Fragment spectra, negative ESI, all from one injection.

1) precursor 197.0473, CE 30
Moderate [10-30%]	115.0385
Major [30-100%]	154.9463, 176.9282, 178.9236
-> Reads as inorganic or metal-containing ion. Elutes at 594 s.

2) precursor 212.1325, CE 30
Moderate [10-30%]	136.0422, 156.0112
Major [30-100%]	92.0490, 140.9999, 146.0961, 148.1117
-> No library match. No formula scored well. The spectrum may be mixed. Elutes at 594 s.

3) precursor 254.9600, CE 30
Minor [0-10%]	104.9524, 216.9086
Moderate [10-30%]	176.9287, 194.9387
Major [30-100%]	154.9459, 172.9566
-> Reads as inorganic or metal-containing ion. The spectrum may be mixed. Elutes at 594 s.

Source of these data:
Organism or sample type: Homo sapiens
Instrument: Thermo Q Exactive Plus Orbitrap
Material: jejunum lumen supernatant
Method: CSH, negative mode
Time: time point 1
Sample metadata: factor: Time point 1
Project: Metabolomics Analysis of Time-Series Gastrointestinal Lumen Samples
